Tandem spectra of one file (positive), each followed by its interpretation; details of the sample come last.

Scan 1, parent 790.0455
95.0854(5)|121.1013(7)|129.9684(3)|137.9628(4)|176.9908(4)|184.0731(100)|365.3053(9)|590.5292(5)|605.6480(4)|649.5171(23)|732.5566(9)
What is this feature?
Fragments with one fitting formula: 121.1013 C9H13+, 95.0854 C7H11+. RT = 10.7 min Collision energy 30.

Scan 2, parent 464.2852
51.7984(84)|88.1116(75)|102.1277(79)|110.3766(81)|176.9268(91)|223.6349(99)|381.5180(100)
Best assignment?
Best ion formula, uncertain: C22H42NO9+. Another ion of the same compound would help confirm this. Some main peaks are unassigned, so the spectrum may be mixed. The spectrum may be mixed. RT = 10.7 min Collision energy 30.

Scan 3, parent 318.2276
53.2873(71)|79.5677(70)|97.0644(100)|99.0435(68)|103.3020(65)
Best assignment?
Best ion formula, uncertain: C16H32NO5+. A better scan would help confirm this. Some main peaks are unassigned, so the spectrum may be mixed. The spectrum may be mixed. RT = 10.6 min Collision energy 30.

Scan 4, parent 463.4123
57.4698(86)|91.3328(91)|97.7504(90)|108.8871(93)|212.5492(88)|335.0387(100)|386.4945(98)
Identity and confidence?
Ion formula C28H56NaO3+; adduct and structure open. Another ion of the same compound would help confirm this. Some main peaks are unassigned, so the spectrum may be mixed. RT = 10.6 min Collision energy 30.

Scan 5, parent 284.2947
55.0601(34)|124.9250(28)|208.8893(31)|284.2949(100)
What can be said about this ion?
Best ion formula, uncertain: C18H38NO+. RT = 10.6 min Collision energy 30.

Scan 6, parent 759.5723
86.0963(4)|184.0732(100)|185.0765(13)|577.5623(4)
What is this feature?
Lipid PC 34:2 (C42H80NO8P, [M+H]+); chains and positions are not fixed. The selected precursor is its M+1 isotope peak. Confidence 0.92. RT = 10.7 min Collision energy 30.

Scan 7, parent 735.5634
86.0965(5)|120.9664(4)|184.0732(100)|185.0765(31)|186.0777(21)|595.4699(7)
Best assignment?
Best ion formula, uncertain: C39H80N2O8P+. Another ion of the same compound would help confirm this. Confidence 0.88. RT = 10.7 min Collision energy 30.
Peaks: 595.4699: C32H68O7P+; 184.0732: C5H15NO4P+; 86.0965: C5H12N+

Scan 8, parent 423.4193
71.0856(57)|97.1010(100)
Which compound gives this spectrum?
Best ion formula, uncertain: C28H55O2+. A better scan would help confirm this. Confidence 0.75. RT = 10.6 min Collision energy 30.
Peaks: 97.1010: C7H13+; 71.0856: C5H11+
Ranked candidates for C28H54O2 [M+H]+: 0.19 8-methylnonyl (Z)-octadec-9-enoate, CCCCCCCCC=CCCCCCCCC(=O)OCCCCCCCC(C)C; 0.11 1-O-decyl-(9Z)-octadecenoate, CCCCCCCCC=CCCCCCCCC(=O)OCCCCCCCCCC; 0.03 lauryl palmitoleate, CCCCCCC=CCCCCCCCC(=O)OCCCCCCCCCCCC; 0.03 Myristoleyl myristate, CCCCC=CCCCCCCCCOC(=O)CCCCCCCCCCCCC; 0.64 not listed

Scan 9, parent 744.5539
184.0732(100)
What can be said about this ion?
Ion C41H79NO8P+, likely [M+H]+ of C41H78NO8P; structure open. Likely class: Glycerophospholipids. A better scan would help confirm this. Confidence 0.84. RT = 10.7 min Collision energy 30.
Peaks: 184.0732: C5H15NO4P+

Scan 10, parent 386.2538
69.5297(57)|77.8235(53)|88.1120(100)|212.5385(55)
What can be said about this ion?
Best ion formula, uncertain: C20H36NO6+. A better scan would help confirm this. Some main peaks are unassigned, so the spectrum may be mixed. The spectrum may be mixed. RT = 10.7 min Collision energy 30.

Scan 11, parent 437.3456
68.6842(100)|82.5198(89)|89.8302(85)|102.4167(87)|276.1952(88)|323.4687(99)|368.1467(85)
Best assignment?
Best ion formula, uncertain: C26H46NO4+. The selected precursor is its M+1 isotope peak. The spectrum may be mixed. RT = 10.5 min Collision energy 30.

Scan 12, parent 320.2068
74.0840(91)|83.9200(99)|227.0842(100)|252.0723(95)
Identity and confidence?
Best ion formula, uncertain: C15H30NO6+. Another ion of the same compound would help confirm this. Some main peaks are unassigned, so the spectrum may be mixed. RT = 10.7 min Collision energy 30.

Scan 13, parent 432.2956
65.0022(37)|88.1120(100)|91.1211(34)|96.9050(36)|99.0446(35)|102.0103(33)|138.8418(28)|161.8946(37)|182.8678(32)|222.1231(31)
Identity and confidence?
Best ion formula, uncertain: C22H42NO7+. A better scan would help confirm this. Confidence 0.71. The spectrum may be mixed. RT = 10.7 min Collision energy 30.
Peaks: 99.0446: C5H7O2+; 88.1120: C5H14N+; 65.0022: C4HO+

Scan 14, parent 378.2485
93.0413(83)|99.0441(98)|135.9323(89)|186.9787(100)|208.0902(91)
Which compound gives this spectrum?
Ion formula C18H36NO7+; adduct and structure open. A better scan would help confirm this. Some main peaks are unassigned, so the spectrum may be mixed. The spectrum may be mixed. RT = 10.5 min Collision energy 30.

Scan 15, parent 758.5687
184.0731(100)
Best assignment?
Ion C42H81NO8P+, likely [M+H]+ of C42H80NO8P; structure open. Likely class: Glycerophospholipids. Confidence 0.86. RT = 10.6 min Collision energy 30.
Peaks: 184.0731: C5H15NO4P+

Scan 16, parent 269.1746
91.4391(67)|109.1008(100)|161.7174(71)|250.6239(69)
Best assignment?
Best ion formula, uncertain: C15H25O4+. A better scan would help confirm this. Some main peaks are unassigned, so the spectrum may be mixed. The spectrum may be mixed. RT = 10.6 min Collision energy 30.

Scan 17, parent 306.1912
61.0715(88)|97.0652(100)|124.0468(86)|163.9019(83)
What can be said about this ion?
Best ion formula, uncertain: C14H28NO6+. Another ion of the same compound would help confirm this. Some main peaks are unassigned, so the spectrum may be mixed. RT = 10.7 min Collision energy 30.

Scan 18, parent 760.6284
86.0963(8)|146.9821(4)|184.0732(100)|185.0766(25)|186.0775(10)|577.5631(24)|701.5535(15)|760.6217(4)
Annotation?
Fragments with one fitting formula: 86.0963 C5H12N+. The spectrum may be mixed. RT = 10.7 min Collision energy 30.

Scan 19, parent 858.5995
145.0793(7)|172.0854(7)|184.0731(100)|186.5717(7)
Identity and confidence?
Ion C50H85NO8P+, likely [M+H]+ of C50H84NO8P; structure open. Confidence 0.79. RT = 10.5 min Collision energy 30.
Peaks: 184.0731: C5H15NO4P+

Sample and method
MS platform: Thermo Orbitrap ID-X Tribrid
Method: positive mode lipidomics, C18
Run type: pooled QC
Sample: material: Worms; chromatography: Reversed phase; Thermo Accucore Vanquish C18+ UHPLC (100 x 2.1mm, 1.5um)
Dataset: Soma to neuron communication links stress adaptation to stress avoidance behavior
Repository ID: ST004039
